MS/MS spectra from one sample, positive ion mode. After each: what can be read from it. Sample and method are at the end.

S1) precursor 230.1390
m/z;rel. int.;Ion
230.138;999;C12H16N5+ precursor
199.107;138;
189.105;19;
149.079;83;
148.086;86;C8H10N3+ (C4H6N2 lost)
124.087;472;C6H10N3+ (C6H6N2 lost)
107.059;84;
97.064;72;
96.088;36;
83.047;41;
71.087;98;C5H11+ (C7H5N5 lost)
62.060;76;
43.054;139;C3H7+ (C9H9N5 lost)
42.034;205;C2H4N+ (C10H12N4 lost)
Ion formula probably C12H16N5+. This scan alone may not settle the call. Estimated probability 0.87. Retention 1235 s.

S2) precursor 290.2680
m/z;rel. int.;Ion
290.266;999;C16H36NO3+ precursor
273.255;93;
272.256;34;C16H34NO2+ (H2O lost)
246.242;221;C14H32NO2+ (C2H4O lost)
242.244;432;
241.082;178;
234.110;94;
228.231;43;C14H30NO+ (C2H6O2 lost)
228.182;69;
154.050;107;
143.075;22;
132.101;65;C6H14NO2+ (C10H22O lost)
122.080;191;C4H12NO3+ (C12H24 lost)
118.085;85;C5H12NO2+ (C11H24O lost)
104.071;145;C4H10NO2+ (C12H26O lost)
102.055;60;C4H8NO2+ (C12H28O lost)
74.059;140;C3H8NO+
56.048;66;
44.050;250;C2H6N+
43.055;238;C3H7+
Ion formula probably C16H36NO3+. Estimated probability 0.80. Retention 1239 s.

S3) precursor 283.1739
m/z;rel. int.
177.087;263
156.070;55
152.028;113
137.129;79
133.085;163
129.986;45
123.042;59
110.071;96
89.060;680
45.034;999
Fragments with one fitting formula: 89.060 C4H9O2+, 45.034 C2H5O+. Often a marker: 89.060 (polyethylene glycol unit); isomers are possible. Formula candidates: C12H27O7+ 0.33. Retention 1241 s.

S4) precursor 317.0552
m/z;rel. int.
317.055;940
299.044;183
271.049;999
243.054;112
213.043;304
Losses from the precursor: H2O to 299.044, CH2O2 to 271.049, C2H2O3 to 243.054. Formula candidates: C10H13N4O6S+ 0.65; C12H14ClN2O6+ 0.09. The first would be C10H12N4O6S as [M+H]+. If C10H13N4O6S+: fragment formulas: 299.044 C10H11N4O5S+, 271.049 C9H11N4O4S+, 243.054 C8H11N4O3S+. Retention 1244 s.

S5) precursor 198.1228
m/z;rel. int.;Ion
154.132;111;
152.102;51;
116.105;55;
97.100;95;C7H13+ (C2H3N3O2 lost)
95.061;999;C5H7N2+ (C4H9NO2 lost)
83.049;94;C5H7O+ (C4H9N3O lost)
68.051;67;
60.081;353;C3H10N+ (C6H6N2O2 lost)
57.071;96;C4H9+ (C5H7N3O2 lost)
Tentatively Hercynine, C[N+](C)(C)C(Cc1cnc[nH]1)C(=O)[O-] (C9H15N3O2, [M+H]+). Estimated probability 0.69. Retention 1249 s.
Structure candidates for C9H15N3O2 [M+H]+, most likely first: 0.69 Hercynine, C[N+](C)(C)C(Cc1cnc[nH]1)C(=O)[O-] | 0.31 not listed

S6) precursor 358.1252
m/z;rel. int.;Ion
358.126;230;C12H25NO9P+ precursor
340.114;79;C12H23NO8P+ (H2O lost)
311.040;42;
230.156;44;
184.073;896;C5H15NO4P+ (C7H10O5 lost)
177.086;109;
137.095;53;C9H13O+
105.107;62;
104.107;999;C5H14NO+
89.061;93;C4H9O2+
88.075;72;C4H10NO+
60.081;215;C3H10N+
59.060;41;
Tentatively the lipid LPC 4:1;O2 (C12H24NO9P, [M+H]+). Estimated probability 0.54. Retention 1264 s.

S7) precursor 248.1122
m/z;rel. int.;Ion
231.107;70;
230.100;186;
203.050;187;
202.105;240;C9H16NO4+ (CH2O2 lost)
161.066;229;
146.081;300;C6H12NO3+ (C4H6O3 lost)
145.077;63;
140.074;164;
136.075;360;C8H10NO+ (C2H8O5 lost)
134.096;121;C9H12N+ (CH6O6 lost)
127.036;129;
126.054;332;C6H8NO2+ (C4H10O4 lost)
124.085;307;
112.035;83;
104.070;88;C4H10NO2+ (C6H8O4 lost)
100.074;105;
96.043;195;C5H6NO+ (C5H12O5 lost)
88.075;145;C4H10NO+ (C6H8O5 lost)
81.031;113;
70.066;168;C4H8N+ (C6H10O6 lost)
58.065;999;C3H8N+ (C7H10O6 lost)
45.034;99;C2H5O+
Ion formula probably C10H18NO6+. Estimated probability 0.59. Retention 1266 s.

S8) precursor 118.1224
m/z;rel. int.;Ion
118.123;60;C6H16NO+ precursor
100.113;142;C6H14N+ (H2O lost)
74.097;71;C4H12N+ (C2H4O lost)
72.081;206;C4H10N+ (C2H6O lost)
59.073;999;
58.065;647;C3H8N+ (C3H8O lost)
45.034;49;C2H5O+ (C4H11N lost)
44.050;278;C2H6N+ (C4H10O lost)
Likely N,N-Diethylethanolamine, CCN(CC)CCO (C6H15NO, [M+H]+). Estimated probability 0.80. Retention 1266 s.
Structure candidates for C6H15NO [M+H]+, most likely first: 0.80 N,N-Diethylethanolamine, CCN(CC)CCO | 0.20 not listed

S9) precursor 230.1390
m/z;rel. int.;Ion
230.139;999;C12H16N5+ precursor
212.235;78;
189.112;125;C10H13N4+ (C2H3N lost)
166.096;24;
149.082;67;C7H9N4+ (C5H7N lost)
148.086;29;C8H10N3+ (C4H6N2 lost)
148.023;14;
145.073;70;
125.047;106;
124.088;96;C6H10N3+ (C6H6N2 lost)
112.036;38;
107.058;148;
97.029;105;
92.048;59;C6H6N+ (C6H10N4 lost)
86.095;24;
84.960;70;
82.064;114;C5H8N+ (C7H8N4 lost)
72.077;7;
72.043;112;
57.069;72;C4H9+ (C8H7N5 lost)
44.050;62;C2H6N+ (C10H10N4 lost)
43.056;37;C3H7+ (C9H9N5 lost)
The ion is C12H16N5+. This scan alone may not settle the call. Estimated probability 0.90. Retention 1270 s.

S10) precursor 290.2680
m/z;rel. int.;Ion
290.267;999;C16H36NO3+ precursor
273.212;59;
245.158;66;
242.248;355;C15H32NO+ (CH4O2 lost)
228.231;53;C14H30NO+ (C2H6O2 lost)
178.054;27;
176.140;23;
176.069;50;
158.996;58;
158.049;77;
154.047;156;
122.078;136;
118.086;39;C5H12NO2+ (C11H24O lost)
98.103;57;
88.075;94;C4H10NO+
87.098;53;
71.084;29;
57.071;349;C4H9+
56.052;119;
[M+H]+ of C16H35NO3; a weak lead is N,N-bis(2-hydroxyethyl)dodecan-1-amine oxide, CCCCCCCCCCCC[N+]([O-])(CCO)CCO or something close to it. This scan alone may not settle the call. Estimated probability 0.60. Retention 1272 s.
Structure candidates for C16H35NO3 [M+H]+, most likely first: 0.60 N,N-bis(2-hydroxyethyl)dodecan-1-amine oxide, CCCCCCCCCCCC[N+]([O-])(CCO)CCO | 0.40 not listed

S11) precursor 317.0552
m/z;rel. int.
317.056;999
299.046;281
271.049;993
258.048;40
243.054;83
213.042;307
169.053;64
Losses from the precursor: H2O to 299.046, CH2O2 to 271.049. Formula candidates: C10H13N4O6S+ 0.54; C12H14ClN2O6+ 0.09. The first would be C10H12N4O6S as [M+H]+. If C10H13N4O6S+: assigned ions: 299.046 C10H11N4O5S+, 271.049 C9H11N4O4S+, 243.054 C8H11N4O3S+. Retention 1277 s.

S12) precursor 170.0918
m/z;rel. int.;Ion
124.087;999;C6H10N3+ (CH2O2 lost)
109.076;198;C6H9N2+ (CH3NO2 lost)
97.076;63;C5H9N2+ (C2H3NO2 lost)
96.068;143;
83.061;262;C4H7N2+ (C3H5NO2 lost)
68.050;62;C4H6N+ (C3H6N2O2 lost)
56.050;42;C3H6N+ (C4H6N2O2 lost)
Tentatively 1-Methyl-L-histidine, Cn1cnc(CC(N)C(=O)O)c1 (C7H11N3O2, [M+H]+). Class: Carboxylic acids and derivatives. Estimated probability 0.50. Retention 1284 s.
Structure candidates for C7H11N3O2 [M+H]+, most likely first: 0.50 1-Methyl-L-histidine, Cn1cnc(CC(N)C(=O)O)c1 | 0.50 not listed

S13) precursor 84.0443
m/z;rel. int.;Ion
84.045;198;C4H6NO+ precursor
56.050;999;C3H6N+ (CO lost)
55.018;49;C3H3O+ (CH3N lost)
41.039;265;C3H5+ (HNCO lost)
Ion C4H6NO+, likely [M+H]+ of C4H5NO; structure open. Estimated probability 0.78. Retention 1288 s.
Structure candidates for C4H5NO [M+H]+, most likely first: 0.04 1H-pyrrol-2-ol, Oc1ccc[nH]1 | 0.04 3-methylideneazetidin-2-one, C=C1CNC1=O | 0.04 allyl isocyanate, C=CCN=C=O | 0.88 not listed

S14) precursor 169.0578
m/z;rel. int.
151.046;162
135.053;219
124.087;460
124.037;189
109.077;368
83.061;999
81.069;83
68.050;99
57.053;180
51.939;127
The ion is C5H10N2NaO3+. This ion alone may not settle the call. Retention 1295 s.

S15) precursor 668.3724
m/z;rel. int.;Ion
668.371;999;C29H50N9O9+ precursor
651.366;8;
650.357;28;C29H48N9O8+ (H2O lost)
580.326;45;
579.324;160;C26H43N8O7+ (C3H7NO2 lost)
561.305;9;C27H41N6O7+ (C2H9N3O2 lost)
551.324;19;
544.283;10;
511.306;8;
510.304;44;
466.238;29;
409.218;111;
376.991;12;
373.236;10;
361.190;7;
336.160;8;
335.134;7;
296.133;90;
278.124;21;
260.115;15;
251.149;15;
225.098;9;
110.070;24;
Ion C29H50N9O9+, likely [M+H]+ of C29H49N9O9; structure open. Class: Polypeptides. Estimated probability 0.86. Retention 1295 s.

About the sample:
Sample origin: Homo sapiens
Mass spectrometer: 6545 Q-TOF LC/MS
Study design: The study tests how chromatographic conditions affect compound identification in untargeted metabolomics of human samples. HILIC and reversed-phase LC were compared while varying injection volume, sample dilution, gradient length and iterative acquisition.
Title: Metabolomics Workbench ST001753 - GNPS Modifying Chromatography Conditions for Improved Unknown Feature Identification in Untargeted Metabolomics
Tags: GNPS
MassIVE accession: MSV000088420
